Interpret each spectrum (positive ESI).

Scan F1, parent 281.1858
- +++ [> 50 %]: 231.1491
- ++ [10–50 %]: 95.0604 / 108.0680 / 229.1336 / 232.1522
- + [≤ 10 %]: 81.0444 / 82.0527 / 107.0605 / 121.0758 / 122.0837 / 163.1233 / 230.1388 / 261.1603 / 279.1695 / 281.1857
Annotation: Tentative composition C15H25N2O3+. Confidence 0.81. RT = 258 s.
Peak formulas, by exact mass: 81.0444 = C4H5N2+; 95.0604 = C5H7N2+ (loss of C10H18O3); 107.0605 = C6H7N2+ (loss of C9H18O3); 163.1233 = C10H15N2+ (loss of C5H10O3); 229.1336 = C14H17N2O+ (loss of CH8O2); 231.1491 = C14H19N2O+ (loss of CH6O2); 281.1857 = precursor

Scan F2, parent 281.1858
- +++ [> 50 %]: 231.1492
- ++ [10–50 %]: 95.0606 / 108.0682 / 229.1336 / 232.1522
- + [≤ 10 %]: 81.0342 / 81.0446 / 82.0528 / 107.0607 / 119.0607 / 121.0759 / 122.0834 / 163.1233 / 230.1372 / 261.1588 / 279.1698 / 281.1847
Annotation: Tentative composition C15H25N2O3+. Confidence 0.81. RT = 259 s.
Peak formulas, by exact mass: 95.0606 = C5H7N2+ (loss of C10H18O3); 107.0607 = C6H7N2+ (loss of C9H18O3); 163.1233 = C10H15N2+ (loss of C5H10O3); 229.1336 = C14H17N2O+ (loss of CH8O2); 231.1492 = C14H19N2O+ (loss of CH6O2); 281.1847 = precursor

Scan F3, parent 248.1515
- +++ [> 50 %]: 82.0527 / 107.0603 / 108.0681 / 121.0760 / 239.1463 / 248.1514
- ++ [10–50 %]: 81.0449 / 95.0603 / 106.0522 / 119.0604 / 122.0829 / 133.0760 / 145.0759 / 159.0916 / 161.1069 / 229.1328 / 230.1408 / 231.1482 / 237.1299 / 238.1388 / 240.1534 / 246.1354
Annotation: Precursor loses H2O to 230.1408. Low-mass fragments fit 95.0603 C5H7N2+, 81.0449 C4H5N2+. No confident formula. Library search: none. RT = 282 s

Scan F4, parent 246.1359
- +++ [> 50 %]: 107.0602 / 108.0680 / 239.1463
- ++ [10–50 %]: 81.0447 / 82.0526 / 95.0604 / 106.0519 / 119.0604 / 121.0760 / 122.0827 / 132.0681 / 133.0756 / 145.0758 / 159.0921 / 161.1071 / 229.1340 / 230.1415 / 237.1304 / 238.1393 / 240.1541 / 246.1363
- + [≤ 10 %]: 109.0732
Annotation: Low-mass fragments fit 95.0604 C5H7N2+, 81.0447 C4H5N2+. No confident formula. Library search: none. RT = 282 s

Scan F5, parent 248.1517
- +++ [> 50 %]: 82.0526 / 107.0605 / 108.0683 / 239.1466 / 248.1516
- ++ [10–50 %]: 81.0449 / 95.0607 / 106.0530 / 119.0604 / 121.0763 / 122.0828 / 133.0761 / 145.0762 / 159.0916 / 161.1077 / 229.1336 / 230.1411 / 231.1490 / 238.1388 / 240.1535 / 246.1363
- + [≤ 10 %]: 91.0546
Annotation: Precursor loses H2O to 230.1411. Low-mass fragments fit 95.0607 C5H7N2+, 81.0449 C4H5N2+. No confident formula. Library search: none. RT = 283 s

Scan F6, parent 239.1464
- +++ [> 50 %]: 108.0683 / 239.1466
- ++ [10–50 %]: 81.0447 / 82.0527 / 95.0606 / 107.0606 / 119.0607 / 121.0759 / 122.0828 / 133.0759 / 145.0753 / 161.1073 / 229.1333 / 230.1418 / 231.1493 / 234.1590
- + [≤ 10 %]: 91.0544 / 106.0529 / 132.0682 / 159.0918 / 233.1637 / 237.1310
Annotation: Low-mass fragments fit 91.0544 C7H7+. No confident formula. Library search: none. RT = 284 s

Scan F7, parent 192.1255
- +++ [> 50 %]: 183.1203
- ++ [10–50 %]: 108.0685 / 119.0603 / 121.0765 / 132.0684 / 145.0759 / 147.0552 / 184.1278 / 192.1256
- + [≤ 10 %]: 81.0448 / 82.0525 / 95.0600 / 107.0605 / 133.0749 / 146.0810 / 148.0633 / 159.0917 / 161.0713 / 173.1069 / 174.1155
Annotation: Low-mass fragments fit 95.0600 C5H7N2+, 81.0448 C4H5N2+. No confident formula. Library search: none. RT = 284 s

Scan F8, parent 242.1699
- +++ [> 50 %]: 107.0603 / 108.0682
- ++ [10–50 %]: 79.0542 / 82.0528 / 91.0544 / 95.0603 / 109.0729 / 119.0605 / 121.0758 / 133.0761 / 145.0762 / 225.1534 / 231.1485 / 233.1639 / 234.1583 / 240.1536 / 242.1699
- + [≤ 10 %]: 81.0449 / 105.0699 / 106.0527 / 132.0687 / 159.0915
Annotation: Low-mass fragments fit 95.0603 C5H7N2+, 81.0449 C4H5N2+, 79.0542 C6H7+. No confident formula. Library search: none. RT = 285 s

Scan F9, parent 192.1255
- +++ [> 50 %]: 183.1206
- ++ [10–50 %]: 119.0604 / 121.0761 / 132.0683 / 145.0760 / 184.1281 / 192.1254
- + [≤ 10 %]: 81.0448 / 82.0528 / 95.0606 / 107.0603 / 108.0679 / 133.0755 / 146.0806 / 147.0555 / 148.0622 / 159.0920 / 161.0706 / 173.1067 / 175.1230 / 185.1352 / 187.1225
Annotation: Low-mass fragments fit 95.0606 C5H7N2+. No confident formula. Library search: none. RT = 285 s

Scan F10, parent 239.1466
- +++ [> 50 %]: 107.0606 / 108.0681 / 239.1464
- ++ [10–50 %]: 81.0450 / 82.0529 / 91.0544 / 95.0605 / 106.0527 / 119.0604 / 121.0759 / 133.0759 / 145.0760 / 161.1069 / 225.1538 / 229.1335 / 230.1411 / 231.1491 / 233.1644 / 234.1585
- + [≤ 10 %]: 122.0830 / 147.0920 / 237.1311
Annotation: Low-mass fragments fit 91.0544 C7H7+. No confident formula. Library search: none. RT = 286 s

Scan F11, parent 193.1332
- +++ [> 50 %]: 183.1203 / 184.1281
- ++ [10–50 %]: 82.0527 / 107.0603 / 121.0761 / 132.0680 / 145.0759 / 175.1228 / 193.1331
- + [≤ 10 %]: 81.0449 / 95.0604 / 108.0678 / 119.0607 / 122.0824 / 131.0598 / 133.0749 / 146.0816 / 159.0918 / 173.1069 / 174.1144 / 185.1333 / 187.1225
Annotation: Likely formula C11H16N2O ([M+H]+, ion C11H17N2O+). Some main peaks are unassigned, so the spectrum may be mixed. RT = 287 s

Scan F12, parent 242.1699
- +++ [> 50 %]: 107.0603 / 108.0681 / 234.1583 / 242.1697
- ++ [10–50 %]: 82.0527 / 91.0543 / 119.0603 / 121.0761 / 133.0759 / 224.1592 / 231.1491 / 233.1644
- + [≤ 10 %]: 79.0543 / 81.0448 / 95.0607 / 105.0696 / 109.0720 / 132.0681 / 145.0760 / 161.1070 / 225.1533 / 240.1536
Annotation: Precursor loses H2O to 224.1592. Low-mass fragments fit 95.0607 C5H7N2+, 81.0448 C4H5N2+, 79.0543 C6H7+. No confident formula. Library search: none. RT = 288 s

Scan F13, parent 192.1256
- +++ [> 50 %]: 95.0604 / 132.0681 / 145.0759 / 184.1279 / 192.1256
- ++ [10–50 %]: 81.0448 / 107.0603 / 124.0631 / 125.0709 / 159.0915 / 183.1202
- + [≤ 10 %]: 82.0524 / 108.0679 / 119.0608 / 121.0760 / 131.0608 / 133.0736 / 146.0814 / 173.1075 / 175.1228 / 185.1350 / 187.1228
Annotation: Precursor loses C5H8 to 124.0631. Low-mass fragments fit 95.0604 C5H7N2+, 81.0448 C4H5N2+. No confident formula. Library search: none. RT = 290 s

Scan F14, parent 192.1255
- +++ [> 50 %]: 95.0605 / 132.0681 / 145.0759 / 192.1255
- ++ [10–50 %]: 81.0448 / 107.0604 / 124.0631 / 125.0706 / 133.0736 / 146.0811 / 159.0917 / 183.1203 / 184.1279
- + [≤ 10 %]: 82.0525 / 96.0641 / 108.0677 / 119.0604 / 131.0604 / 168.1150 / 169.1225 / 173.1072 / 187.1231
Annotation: Precursor loses C5H8 to 124.0631. Low-mass fragments fit 95.0605 C5H7N2+, 81.0448 C4H5N2+. No confident formula. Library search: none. RT = 292 s

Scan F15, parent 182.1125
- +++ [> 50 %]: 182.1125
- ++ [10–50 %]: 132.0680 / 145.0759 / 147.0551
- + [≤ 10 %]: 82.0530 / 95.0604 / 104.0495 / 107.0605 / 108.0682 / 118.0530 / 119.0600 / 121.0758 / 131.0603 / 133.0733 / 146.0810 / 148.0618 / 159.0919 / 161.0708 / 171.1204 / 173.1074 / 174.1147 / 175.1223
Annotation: No confident formula. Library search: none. RT = 292 s

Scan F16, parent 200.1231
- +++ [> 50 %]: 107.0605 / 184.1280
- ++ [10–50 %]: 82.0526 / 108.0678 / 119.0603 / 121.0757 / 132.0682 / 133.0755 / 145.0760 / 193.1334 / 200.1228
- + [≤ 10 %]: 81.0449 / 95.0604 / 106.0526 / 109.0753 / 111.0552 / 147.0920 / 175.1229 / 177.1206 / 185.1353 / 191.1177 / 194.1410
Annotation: Low-mass fragments fit 95.0604 C5H7N2+, 81.0449 C4H5N2+. No confident formula. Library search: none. RT = 292 s

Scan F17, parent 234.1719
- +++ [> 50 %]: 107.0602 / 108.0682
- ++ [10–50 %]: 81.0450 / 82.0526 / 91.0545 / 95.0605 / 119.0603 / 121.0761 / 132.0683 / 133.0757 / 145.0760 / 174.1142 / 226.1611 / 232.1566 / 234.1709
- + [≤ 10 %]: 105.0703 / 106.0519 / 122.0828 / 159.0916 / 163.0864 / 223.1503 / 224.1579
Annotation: Low-mass fragments fit 95.0605 C5H7N2+, 81.0450 C4H5N2+. No confident formula. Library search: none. RT = 293 s

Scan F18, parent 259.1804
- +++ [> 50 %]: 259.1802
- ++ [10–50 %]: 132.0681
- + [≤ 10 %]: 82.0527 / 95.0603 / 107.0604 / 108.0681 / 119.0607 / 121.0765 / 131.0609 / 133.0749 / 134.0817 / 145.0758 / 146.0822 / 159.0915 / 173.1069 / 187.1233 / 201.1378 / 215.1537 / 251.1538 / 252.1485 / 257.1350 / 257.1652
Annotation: Tentative formulas, best first: C16H23N2O+ 0.67. Top candidate: [M+H]+ of C16H22N2O. If C16H23N2O+: fragment formulas: 215.1537 C14H19N2+, 173.1069 C11H13N2+, 119.0607 C7H7N2+, 107.0604 C6H7N2+, 95.0603 C5H7N2+. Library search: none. RT = 295 s

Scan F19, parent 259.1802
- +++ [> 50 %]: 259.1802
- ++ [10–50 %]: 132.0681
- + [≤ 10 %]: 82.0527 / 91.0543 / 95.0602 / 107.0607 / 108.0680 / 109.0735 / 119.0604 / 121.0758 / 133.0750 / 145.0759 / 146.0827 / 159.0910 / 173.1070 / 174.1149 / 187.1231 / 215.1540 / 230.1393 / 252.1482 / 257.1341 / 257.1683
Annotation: Tentative formulas, best first: C16H23N2O+ 0.68. Top candidate: [M+H]+ of C16H22N2O. If C16H23N2O+: assigned ions: 215.1540 C14H19N2+, 173.1070 C11H13N2+, 119.0604 C7H7N2+, 107.0607 C6H7N2+, 95.0602 C5H7N2+, 91.0543 C7H7+. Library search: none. RT = 297 s

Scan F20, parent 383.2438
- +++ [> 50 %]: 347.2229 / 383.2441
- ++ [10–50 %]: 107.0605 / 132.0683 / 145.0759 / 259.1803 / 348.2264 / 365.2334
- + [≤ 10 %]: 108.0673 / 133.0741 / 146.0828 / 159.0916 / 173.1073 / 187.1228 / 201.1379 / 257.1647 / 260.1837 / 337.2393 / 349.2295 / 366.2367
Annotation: Precursor loses H2O to 365.2334, 2 H2O to 347.2229. Tentative formulas, best first: C22H31N4O2+ 0.44. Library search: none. RT = 297 s

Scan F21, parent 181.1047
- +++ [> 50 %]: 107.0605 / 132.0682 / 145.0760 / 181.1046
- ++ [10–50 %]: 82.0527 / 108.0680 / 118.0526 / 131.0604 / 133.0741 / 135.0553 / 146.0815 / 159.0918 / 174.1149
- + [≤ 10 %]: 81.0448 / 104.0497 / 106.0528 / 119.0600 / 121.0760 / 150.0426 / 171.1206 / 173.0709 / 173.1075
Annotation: No confident formula. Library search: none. RT = 299 s

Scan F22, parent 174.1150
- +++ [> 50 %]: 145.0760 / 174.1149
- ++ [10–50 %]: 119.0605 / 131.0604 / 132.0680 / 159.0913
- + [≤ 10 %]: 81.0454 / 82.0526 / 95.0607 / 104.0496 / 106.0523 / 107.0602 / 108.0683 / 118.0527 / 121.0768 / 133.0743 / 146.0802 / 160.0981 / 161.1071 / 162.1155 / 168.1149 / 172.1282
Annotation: Low-mass fragments fit 104.0496 C7H6N+, 95.0607 C5H7N2+. No confident formula. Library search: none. RT = 299 s

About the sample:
Organism or sample type: Spongionella (sponge)
Preparation in this study: Freeze-dried sponge tissue extracted in dichloromethane-methanol 1:1, resuspended in methanol; C18 reversed-phase UPLC, Bruker ImpactII Qq-TOF, positive ESI, data-dependent MS/MS.
Sample metadata: setting: Solomon Islands; method: C18 reversed phase, positive ESI, Bruker ImpactII Qq-TOF; extract: dichloromethane-methanol (1:1); material: frozen sponge tissue
Data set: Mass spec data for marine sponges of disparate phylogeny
